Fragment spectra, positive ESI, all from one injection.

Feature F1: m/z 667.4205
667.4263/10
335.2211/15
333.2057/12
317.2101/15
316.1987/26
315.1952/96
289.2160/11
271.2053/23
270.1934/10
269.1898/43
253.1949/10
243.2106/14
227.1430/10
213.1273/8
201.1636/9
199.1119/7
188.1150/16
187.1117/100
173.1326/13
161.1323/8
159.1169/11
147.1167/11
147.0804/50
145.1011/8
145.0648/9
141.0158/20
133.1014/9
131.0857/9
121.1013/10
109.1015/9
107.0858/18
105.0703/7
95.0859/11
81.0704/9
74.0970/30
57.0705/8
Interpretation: Small ions: 161.1323 C12H17+, 109.1015 C8H13+, 107.0858 C8H11+, 105.0703 C8H9+, 95.0859 C7H11+, 81.0704 C6H9+, 74.0970 C4H12N+. Observed at 587 s.

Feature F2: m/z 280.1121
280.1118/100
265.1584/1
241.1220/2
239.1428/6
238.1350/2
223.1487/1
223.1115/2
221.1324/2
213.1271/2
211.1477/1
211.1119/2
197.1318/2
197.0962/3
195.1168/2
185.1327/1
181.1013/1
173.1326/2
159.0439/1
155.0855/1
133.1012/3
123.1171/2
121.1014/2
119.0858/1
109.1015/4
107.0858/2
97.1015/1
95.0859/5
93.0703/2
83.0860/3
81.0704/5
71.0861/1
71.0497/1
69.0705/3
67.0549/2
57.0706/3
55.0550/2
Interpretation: Small ions: 155.0855 C12H11+, 119.0858 C9H11+, 109.1015 C8H13+, 107.0858 C8H11+, 97.1015 C7H13+, 95.0859 C7H11+, 93.0703 C7H9+, 83.0860 C6H11+, 81.0704 C6H9+, 71.0497 C4H7O+. Observed at 588 s.

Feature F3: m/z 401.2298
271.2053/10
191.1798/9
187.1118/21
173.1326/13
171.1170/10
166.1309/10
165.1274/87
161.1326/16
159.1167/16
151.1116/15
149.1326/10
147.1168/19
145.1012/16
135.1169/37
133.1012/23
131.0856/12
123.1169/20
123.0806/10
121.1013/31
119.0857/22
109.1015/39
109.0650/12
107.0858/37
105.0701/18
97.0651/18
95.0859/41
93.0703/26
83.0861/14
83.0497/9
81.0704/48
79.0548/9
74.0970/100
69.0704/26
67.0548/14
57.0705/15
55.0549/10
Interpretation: Best ion formula, uncertain: C22H34NaO5+. This ion alone may not settle the call. Confidence 0.76. Observed at 591 s.
Peak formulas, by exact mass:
55.0549 C4H7+
57.0705 C4H9+
67.0548 C5H7+
69.0704 C5H9+
79.0548 C6H7+
81.0704 C6H9+
83.0497 C5H7O+
83.0861 C6H11+
93.0703 C7H9+
95.0859 C7H11+
97.0651 C6H9O+
105.0701 C8H9+
107.0858 C8H11+
109.0650 C7H9O+
109.1015 C8H13+
119.0857 C9H11+
123.0806 C8H11O+
149.1326 C11H17+
151.1116 C10H15O+
161.1326 C12H17+
165.1274 C11H17O+
171.1170 C13H15+
187.1118 C13H15O+
191.1798 C14H23+
271.2053 C19H27O+ (C3H7NaO4 lost)

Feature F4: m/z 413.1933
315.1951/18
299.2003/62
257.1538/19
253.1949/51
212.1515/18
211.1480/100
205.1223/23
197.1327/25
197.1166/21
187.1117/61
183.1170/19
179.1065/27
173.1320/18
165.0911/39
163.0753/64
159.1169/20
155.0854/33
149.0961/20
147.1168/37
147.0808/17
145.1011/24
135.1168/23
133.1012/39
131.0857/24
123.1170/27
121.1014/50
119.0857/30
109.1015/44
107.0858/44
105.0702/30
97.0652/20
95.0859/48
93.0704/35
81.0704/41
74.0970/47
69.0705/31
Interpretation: Best ion formula, uncertain: C22H30NaO6+. This ion alone may not settle the call. Confidence 0.80. Observed at 592 s.
Peak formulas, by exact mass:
69.0705 C5H9+
81.0704 C6H9+
93.0704 C7H9+
95.0859 C7H11+
97.0652 C6H9O+
105.0702 C8H9+
107.0858 C8H11+
109.1015 C8H13+
119.0857 C9H11+
147.0808 C10H11O+
155.0854 C12H11+
163.0753 C10H11O2+
165.0911 C10H13O2+
179.1065 C11H15O2+
183.1170 C14H15+
187.1117 C13H15O+
197.1166 C11H17O3+
197.1327 C15H17+
205.1223 C13H17O2+
211.1480 C16H19+
253.1949 C19H25+ (C3H5NaO6 lost)
257.1538 C17H21O2+ (C5H9NaO4 lost)
299.2003 C20H27O2+ (C2H3NaO4 lost)
315.1951 C20H27O3+ (C2H3NaO3 lost)

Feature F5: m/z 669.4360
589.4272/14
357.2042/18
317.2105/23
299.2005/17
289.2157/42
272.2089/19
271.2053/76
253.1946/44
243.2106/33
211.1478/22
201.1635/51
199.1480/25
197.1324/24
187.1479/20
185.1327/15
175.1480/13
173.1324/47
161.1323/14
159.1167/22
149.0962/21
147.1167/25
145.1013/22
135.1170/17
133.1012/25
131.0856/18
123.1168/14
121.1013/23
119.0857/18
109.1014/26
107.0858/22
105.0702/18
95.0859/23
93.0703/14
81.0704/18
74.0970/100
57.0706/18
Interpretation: Best ion formula, uncertain: C40H61O8+. Confidence 0.79. Observed at 594 s.
Peak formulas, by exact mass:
57.0706 C4H9+
81.0704 C6H9+
93.0703 C7H9+
95.0859 C7H11+
105.0702 C8H9+
107.0858 C8H11+
109.1014 C8H13+
119.0857 C9H11+
161.1323 C12H17+
175.1480 C13H19+
185.1327 C14H17+
187.1479 C14H19+
197.1324 C15H17+
199.1480 C15H19+
201.1635 C15H21+
211.1478 C16H19+
243.2106 C18H27+
253.1946 C19H25+
271.2053 C19H27O+
289.2157 C19H29O2+
299.2005 C20H27O2+
589.4272 C39H57O4+ (CH4O4 lost)

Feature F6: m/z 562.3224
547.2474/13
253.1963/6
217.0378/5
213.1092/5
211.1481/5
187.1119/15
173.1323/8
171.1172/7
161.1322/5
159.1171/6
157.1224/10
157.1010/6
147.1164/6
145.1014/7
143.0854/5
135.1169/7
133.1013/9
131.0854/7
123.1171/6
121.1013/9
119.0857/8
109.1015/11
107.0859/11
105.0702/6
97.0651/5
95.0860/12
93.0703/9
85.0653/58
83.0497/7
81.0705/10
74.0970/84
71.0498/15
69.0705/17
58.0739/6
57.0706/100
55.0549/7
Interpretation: Small ions: 171.1172 C13H15+, 157.1224 C9H17O2+, 157.1010 C12H13+, 143.0854 C11H11+, 119.0857 C9H11+, 109.1015 C8H13+, 107.0859 C8H11+, 105.0702 C8H9+, 97.0651 C6H9O+, 95.0860 C7H11+, 93.0703 C7H9+, 85.0653 C5H9O+, 83.0497 C5H7O+, 81.0705 C6H9+. Observed at 594 s.

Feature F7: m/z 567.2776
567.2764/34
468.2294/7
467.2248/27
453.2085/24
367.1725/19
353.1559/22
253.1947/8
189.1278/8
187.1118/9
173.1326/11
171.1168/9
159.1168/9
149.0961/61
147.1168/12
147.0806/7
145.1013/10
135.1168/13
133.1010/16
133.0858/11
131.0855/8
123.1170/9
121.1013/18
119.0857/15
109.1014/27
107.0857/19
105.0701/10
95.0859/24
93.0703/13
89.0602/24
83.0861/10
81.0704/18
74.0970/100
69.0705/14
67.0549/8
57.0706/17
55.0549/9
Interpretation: Small ions: 171.1168 C13H15+, 119.0857 C9H11+, 109.1014 C8H13+, 107.0857 C8H11+, 105.0701 C8H9+, 95.0859 C7H11+, 93.0703 C7H9+, 89.0602 C4H9O2+, 83.0861 C6H11+, 81.0704 C6H9+, 74.0970 C4H12N+. Commonly read as 89.0602 (polyethylene glycol unit), though other structures fit. Observed at 594 s.

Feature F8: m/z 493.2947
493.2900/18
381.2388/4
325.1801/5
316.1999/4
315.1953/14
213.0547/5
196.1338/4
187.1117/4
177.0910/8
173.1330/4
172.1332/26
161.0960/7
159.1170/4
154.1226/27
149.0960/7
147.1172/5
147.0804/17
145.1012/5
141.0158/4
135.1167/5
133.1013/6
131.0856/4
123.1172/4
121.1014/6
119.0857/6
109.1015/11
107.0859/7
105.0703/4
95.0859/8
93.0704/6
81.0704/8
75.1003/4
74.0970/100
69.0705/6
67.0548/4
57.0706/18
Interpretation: Small ions: 172.1332 C9H18NO2+, 161.0960 C11H13O+, 154.1226 C9H16NO+, 147.0804 C10H11O+, 119.0857 C9H11+, 109.1015 C8H13+, 107.0859 C8H11+, 95.0859 C7H11+, 93.0704 C7H9+, 81.0704 C6H9+, 74.0970 C4H12N+. Observed at 598 s.

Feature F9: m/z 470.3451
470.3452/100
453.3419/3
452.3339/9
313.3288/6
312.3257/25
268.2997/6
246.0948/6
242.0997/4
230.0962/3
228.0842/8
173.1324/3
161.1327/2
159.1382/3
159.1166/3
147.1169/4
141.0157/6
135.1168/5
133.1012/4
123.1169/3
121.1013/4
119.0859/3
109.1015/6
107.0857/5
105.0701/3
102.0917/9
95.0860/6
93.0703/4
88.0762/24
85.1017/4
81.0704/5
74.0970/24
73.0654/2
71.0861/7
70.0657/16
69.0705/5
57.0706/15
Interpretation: Small ions: 161.1327 C12H17+, 159.1382 C9H19O2+, 119.0859 C9H11+, 109.1015 C8H13+, 107.0857 C8H11+, 105.0701 C8H9+, 102.0917 C5H12NO+, 95.0860 C7H11+, 93.0703 C7H9+, 88.0762 C4H10NO+, 85.1017 C6H13+, 81.0704 C6H9+, 74.0970 C4H12N+. Observed at 598 s.

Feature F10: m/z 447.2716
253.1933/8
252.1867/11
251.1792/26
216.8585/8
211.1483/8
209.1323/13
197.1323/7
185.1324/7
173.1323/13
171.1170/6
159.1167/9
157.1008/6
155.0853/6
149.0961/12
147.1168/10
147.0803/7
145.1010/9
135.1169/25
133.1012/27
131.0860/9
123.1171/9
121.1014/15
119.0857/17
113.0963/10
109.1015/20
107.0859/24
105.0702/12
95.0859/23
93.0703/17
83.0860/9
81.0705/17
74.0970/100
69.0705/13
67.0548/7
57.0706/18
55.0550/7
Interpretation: Small ions: 171.1170 C13H15+, 155.0853 C12H11+, 147.0803 C10H11O+, 119.0857 C9H11+, 113.0963 C7H13O+, 109.1015 C8H13+, 107.0859 C8H11+, 105.0702 C8H9+, 95.0859 C7H11+, 93.0703 C7H9+, 83.0860 C6H11+, 81.0705 C6H9+, 67.0548 C5H7+. Observed at 598 s.

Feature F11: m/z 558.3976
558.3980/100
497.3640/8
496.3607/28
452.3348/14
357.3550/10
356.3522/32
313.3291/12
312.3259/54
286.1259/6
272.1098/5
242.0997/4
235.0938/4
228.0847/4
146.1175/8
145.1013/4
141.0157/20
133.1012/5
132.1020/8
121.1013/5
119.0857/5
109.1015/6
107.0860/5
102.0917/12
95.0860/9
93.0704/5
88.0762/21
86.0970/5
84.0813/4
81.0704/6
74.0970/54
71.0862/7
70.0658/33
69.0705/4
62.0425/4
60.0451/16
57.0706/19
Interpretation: Best ion formula, uncertain: C30H56NO8+. This spectrum alone may not be enough to confirm it. Confidence 0.50. Observed at 599 s.
Peak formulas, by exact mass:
57.0706 C4H9+
69.0705 C5H9+
71.0862 C5H11+
81.0704 C6H9+
93.0704 C7H9+
95.0860 C7H11+
107.0860 C8H11+
109.1015 C8H13+
119.0857 C9H11+
312.3259 C20H42NO+
356.3522 C22H46NO2+
558.3980 C30H56NO8+ (precursor)

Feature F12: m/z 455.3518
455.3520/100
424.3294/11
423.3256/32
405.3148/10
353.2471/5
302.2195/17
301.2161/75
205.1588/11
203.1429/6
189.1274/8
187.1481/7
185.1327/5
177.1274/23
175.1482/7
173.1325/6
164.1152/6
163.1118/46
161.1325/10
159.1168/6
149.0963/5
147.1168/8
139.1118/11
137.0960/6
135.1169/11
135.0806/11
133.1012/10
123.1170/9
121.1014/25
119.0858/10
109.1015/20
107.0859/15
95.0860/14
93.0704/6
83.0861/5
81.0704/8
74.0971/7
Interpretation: Likely formula C30H46O3 ([M+H]+, ion C30H47O3+). Confidence 0.84. Observed at 599 s.
Peak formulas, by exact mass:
81.0704 C6H9+
83.0861 C6H11+
93.0704 C7H9+
95.0860 C7H11+
107.0859 C8H11+
109.1015 C8H13+
119.0858 C9H11+
135.0806 C9H11O+
137.0960 C9H13O+
139.1118 C9H15O+
161.1325 C12H17+
163.1118 C11H15O+
175.1482 C13H19+
177.1274 C12H17O+
185.1327 C14H17+
187.1481 C14H19+
189.1274 C13H17O+
203.1429 C14H19O+
205.1588 C14H21O+
301.2161 C20H29O2+ (C10H18O lost)
353.2471 C24H33O2+ (C6H14O lost)
405.3148 C29H41O+ (CH6O2 lost)
423.3256 C29H43O2+ (CH4O lost)
455.3520 C30H47O3+ (precursor)

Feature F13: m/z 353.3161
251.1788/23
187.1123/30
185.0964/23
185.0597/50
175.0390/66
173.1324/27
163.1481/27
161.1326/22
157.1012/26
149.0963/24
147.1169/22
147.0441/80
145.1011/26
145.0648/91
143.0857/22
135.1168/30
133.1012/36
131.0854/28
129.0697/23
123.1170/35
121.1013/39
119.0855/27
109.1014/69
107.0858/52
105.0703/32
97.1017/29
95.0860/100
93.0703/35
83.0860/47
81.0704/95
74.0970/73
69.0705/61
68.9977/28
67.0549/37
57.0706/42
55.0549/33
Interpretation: Ranked ion formulas (unconfirmed): C21H41N2O2+ (77% of fragment height). If C21H41N2O2+: peaks explained: 187.1123 C13H15O+, 163.1481 C12H19+, 161.1326 C12H17+, 157.1012 C12H13+, 145.0648 C10H9O+, 143.0857 C11H11+, 129.0697 C10H9+, 119.0855 C9H11+, 109.1014 C8H13+, 107.0858 C8H11+, 105.0703 C8H9+, 97.1017 C7H13+, 95.0860 C7H11+, 93.0703 C7H9+, 83.0860 C6H11+, 81.0704 C6H9+, 74.0970 C4H12N+, 69.0705 C5H9+, 68.9977 C3HO2+, 67.0549 C5H7+, 57.0706 C4H9+, 55.0549 C4H7+. Observed at 600 s.

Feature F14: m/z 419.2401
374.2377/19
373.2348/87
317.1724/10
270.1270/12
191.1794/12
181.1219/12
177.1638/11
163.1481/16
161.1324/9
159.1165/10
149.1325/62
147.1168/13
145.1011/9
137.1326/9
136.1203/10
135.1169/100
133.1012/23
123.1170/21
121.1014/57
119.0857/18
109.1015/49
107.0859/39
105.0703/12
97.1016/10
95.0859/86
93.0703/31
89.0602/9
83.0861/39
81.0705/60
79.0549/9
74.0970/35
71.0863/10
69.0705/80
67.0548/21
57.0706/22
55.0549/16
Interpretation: Best ion formula, uncertain: C22H36NaO6+. This ion alone may not settle the call. Confidence 0.67. Observed at 600 s.
Peak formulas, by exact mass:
55.0549 C4H7+
57.0706 C4H9+
67.0548 C5H7+
69.0705 C5H9+
71.0863 C5H11+
79.0549 C6H7+
81.0705 C6H9+
83.0861 C6H11+
93.0703 C7H9+
95.0859 C7H11+
97.1016 C7H13+
105.0703 C8H9+
107.0859 C8H11+
109.1015 C8H13+
119.0857 C9H11+
137.1326 C10H17+
149.1325 C11H17+
161.1324 C12H17+
163.1481 C12H19+
177.1638 C13H21+
181.1219 C11H17O2+
191.1794 C14H23+
317.1724 C17H26NaO4+ (C5H10O2 lost)
373.2348 C21H34NaO4+ (CH2O2 lost)

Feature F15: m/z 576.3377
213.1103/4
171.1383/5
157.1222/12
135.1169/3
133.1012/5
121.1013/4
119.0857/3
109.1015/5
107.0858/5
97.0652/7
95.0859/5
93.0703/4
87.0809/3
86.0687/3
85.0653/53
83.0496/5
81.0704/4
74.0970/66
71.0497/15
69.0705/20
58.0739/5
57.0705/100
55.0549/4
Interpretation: Small ions: 157.1222 C9H17O2+, 97.0652 C6H9O+, 85.0653 C5H9O+, 74.0970 C4H12N+. Observed at 600 s.

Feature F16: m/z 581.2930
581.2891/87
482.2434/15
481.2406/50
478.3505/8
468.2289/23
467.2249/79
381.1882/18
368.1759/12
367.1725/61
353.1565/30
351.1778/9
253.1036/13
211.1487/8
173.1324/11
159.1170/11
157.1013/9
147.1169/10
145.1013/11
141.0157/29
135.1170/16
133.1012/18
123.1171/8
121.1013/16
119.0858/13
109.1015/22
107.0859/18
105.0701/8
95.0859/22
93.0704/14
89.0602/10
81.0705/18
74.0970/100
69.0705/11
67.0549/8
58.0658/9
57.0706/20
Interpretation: Small ions: 157.1013 C12H13+, 119.0858 C9H11+, 109.1015 C8H13+, 107.0859 C8H11+, 105.0701 C8H9+, 95.0859 C7H11+, 93.0704 C7H9+, 89.0602 C4H9O2+, 81.0705 C6H9+. Observed at 600 s.

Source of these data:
Source given for the study: environmental samples
Acquired on: Q Exactive HF
Preparation in this study: Soil extracts analysed by LC-MS/MS on a Q Exactive HF in positive mode.
Setting: forest
Method: positive mode LC-MS/MS, Q Exactive HF
Material: forest soil
Title: Tuebingen Forest Soil Meta-Metabolome
